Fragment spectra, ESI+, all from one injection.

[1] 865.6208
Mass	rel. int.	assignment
133.0859	0.144
177.1115	0.239
243.1172	0.172	C19H15+
255.2290	0.144
283.1620	0.147
283.2637	1.000
284.2683	0.252
285.2671	0.131
309.2812	0.125
311.2938	0.536	C20H39O2+
312.3017	0.185
477.3557	0.591
863.5905	0.216
865.6171	0.944	C44H90NaO14+ (precursor)
Interpretation: Best ion formula, uncertain: C44H90NaO14+. Another ion of the same compound would help confirm this. Elutes at 8.3 min.

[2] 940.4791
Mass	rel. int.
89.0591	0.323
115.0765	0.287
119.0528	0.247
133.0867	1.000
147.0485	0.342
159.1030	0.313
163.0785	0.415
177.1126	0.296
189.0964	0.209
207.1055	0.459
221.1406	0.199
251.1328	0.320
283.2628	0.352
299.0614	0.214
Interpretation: Small ions: 89.0591 C4H9O2+. Possible markers: 89.0591 (polyethylene glycol unit). Elutes at 8.5 min.

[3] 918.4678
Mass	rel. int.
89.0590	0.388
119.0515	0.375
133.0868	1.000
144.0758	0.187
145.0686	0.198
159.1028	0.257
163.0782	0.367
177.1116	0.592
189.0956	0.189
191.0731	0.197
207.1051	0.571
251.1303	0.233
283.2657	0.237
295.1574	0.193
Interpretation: Small ions: 144.0758 C5H10N3O2+, 89.0590 C4H9O2+. Possible markers: 89.0590 (polyethylene glycol unit). Elutes at 8.5 min.

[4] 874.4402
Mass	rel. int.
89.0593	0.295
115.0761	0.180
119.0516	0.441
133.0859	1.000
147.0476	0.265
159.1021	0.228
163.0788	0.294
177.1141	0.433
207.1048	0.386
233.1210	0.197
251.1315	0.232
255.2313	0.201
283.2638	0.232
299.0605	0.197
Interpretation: Small ions: 159.1021 C8H15O3+, 115.0761 C6H11O2+, 89.0593 C4H9O2+. Possible markers: 89.0593 (polyethylene glycol unit). Elutes at 8.5 min.

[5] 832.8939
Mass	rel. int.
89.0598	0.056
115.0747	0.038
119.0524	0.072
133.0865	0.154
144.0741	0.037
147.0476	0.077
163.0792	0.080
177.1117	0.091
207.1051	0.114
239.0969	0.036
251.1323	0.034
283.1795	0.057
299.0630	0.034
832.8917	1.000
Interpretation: Small ions: 89.0598 C4H9O2+. Possible markers: 89.0598 (polyethylene glycol unit). Elutes at 8.5 min.

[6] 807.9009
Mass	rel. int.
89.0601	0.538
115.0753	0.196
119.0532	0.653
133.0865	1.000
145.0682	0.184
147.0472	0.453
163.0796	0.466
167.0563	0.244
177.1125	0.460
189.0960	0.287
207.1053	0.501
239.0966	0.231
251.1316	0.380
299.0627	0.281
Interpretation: Small ions: 89.0601 C4H9O2+. Possible markers: 89.0601 (polyethylene glycol unit). Elutes at 8.6 min.

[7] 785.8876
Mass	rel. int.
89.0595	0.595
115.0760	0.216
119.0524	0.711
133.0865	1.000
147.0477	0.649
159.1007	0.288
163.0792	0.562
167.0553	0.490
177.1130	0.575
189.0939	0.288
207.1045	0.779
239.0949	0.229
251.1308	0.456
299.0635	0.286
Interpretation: Small ions: 115.0760 C6H11O2+, 89.0595 C4H9O2+. Possible markers: 89.0595 (polyethylene glycol unit). Elutes at 8.6 min.

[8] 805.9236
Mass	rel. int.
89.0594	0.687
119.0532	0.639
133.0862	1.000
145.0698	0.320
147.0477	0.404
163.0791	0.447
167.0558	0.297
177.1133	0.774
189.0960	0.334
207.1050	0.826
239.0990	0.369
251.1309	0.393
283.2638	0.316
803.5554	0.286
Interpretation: Small ions: 89.0594 C4H9O2+. Possible markers: 89.0594 (polyethylene glycol unit). Elutes at 8.6 min.

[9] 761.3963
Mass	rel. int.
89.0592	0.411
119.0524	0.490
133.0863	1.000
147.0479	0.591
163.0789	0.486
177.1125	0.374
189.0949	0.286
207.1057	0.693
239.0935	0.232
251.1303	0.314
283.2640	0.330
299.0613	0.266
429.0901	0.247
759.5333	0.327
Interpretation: Small ions: 89.0592 C4H9O2+. Possible markers: 89.0592 (polyethylene glycol unit). Elutes at 8.6 min.

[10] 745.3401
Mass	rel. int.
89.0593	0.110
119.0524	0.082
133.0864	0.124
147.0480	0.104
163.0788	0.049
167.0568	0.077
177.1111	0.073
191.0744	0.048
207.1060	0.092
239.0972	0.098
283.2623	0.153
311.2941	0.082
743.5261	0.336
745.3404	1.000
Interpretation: Small ions: 89.0593 C4H9O2+. Possible markers: 89.0593 (polyethylene glycol unit). Elutes at 8.6 min.

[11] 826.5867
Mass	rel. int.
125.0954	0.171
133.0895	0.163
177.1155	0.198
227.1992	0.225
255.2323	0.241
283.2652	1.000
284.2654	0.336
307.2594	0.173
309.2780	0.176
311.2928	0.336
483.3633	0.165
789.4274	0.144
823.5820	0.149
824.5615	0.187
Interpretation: No confident match or formula. Elutes at 8.7 min.

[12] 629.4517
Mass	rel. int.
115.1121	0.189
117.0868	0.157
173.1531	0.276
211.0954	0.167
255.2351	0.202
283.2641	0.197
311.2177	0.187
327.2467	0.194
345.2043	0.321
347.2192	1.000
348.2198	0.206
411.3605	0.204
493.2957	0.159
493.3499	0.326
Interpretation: Small ions: 115.1121 C7H15O+. Elutes at 8.7 min.

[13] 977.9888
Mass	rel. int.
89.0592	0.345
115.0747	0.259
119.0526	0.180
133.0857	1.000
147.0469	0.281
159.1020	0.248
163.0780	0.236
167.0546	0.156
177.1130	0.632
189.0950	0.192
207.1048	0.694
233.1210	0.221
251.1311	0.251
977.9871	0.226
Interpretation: Small ions: 159.1020 C8H15O3+, 89.0592 C4H9O2+. Possible markers: 89.0592 (polyethylene glycol unit). Elutes at 8.9 min.

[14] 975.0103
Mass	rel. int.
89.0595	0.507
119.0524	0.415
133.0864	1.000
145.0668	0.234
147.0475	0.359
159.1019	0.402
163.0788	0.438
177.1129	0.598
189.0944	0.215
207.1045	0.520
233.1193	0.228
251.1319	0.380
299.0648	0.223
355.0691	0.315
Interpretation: Small ions: 159.1019 C8H15O3+, 89.0595 C4H9O2+. Possible markers: 89.0595 (polyethylene glycol unit). Elutes at 8.9 min.

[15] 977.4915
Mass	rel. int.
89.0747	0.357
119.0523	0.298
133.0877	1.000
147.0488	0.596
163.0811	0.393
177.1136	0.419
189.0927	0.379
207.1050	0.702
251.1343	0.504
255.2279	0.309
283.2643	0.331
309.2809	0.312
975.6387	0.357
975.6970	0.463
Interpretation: Unassigned. Elutes at 8.9 min.

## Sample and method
Sample origin: Homo sapiens
Acquired on: maXis
Study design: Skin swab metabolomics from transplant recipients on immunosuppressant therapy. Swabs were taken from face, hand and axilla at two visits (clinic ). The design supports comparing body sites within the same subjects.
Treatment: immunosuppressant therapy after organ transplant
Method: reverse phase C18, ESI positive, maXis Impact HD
Material: hand skin swab
Side: Left
Time: clinic visit
Clinical group: transplant recipients, chronic illness
Extract: methanol 100%
Data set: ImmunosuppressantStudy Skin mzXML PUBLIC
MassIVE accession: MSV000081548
